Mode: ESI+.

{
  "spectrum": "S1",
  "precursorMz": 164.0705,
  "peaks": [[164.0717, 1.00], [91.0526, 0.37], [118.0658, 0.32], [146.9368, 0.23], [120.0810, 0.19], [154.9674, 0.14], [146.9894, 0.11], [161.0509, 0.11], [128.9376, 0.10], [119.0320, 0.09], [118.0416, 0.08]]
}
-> Composition C9H10NO2+; not identified further. Observed at 119 s.

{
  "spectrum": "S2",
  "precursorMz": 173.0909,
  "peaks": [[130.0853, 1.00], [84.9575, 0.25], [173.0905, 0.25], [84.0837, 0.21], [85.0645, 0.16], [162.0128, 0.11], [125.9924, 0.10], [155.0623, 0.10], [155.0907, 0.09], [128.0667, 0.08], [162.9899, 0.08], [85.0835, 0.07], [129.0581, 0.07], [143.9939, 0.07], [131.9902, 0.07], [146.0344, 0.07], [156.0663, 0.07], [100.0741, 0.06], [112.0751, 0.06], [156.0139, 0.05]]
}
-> Losses from the precursor: HNCO to 130.0853. Ranked ion formulas (unconfirmed): C7H13N2O3+ (score 0.51, explains 29%). Top candidate: [M+H]+ of C7H12N2O3. Under C7H13N2O3+: main product ions: 156.0663 C7H10NO3+, 130.0853 C6H12NO2+, 112.0751 C6H10NO+, 85.0645 C5H9O+. Observed at 122 s.

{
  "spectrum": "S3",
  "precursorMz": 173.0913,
  "peaks": [[130.0855, 1.00, "C6H12NO2+ (HNCO lost)"], [84.0809, 0.48, "C5H10N+ (C2H3NO3 lost)"], [143.9992, 0.12], [125.9834, 0.11], [150.0104, 0.11], [155.0808, 0.09, "C7H11N2O2+ (H2O lost)"], [123.0434, 0.09], [130.9802, 0.08], [119.0712, 0.07, "C5H11O3+ (C2H2N2 lost)"], [149.0385, 0.07], [162.0119, 0.07], [128.0132, 0.06], [130.9603, 0.06], [100.0772, 0.06], [146.9984, 0.06], [109.1007, 0.04]]
}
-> Tentative composition C7H13N2O3+. Estimated probability 0.55. Observed at 119 s.

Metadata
Organism: Mus musculus
Acquired on: Bruker impact HD (Q-TOF)
Preparation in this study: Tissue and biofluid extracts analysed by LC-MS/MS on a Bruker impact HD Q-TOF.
Material: urine
Treatment: poly(I:C) (maternal immune stimulation)
Time: embryonic day 17.5
Title: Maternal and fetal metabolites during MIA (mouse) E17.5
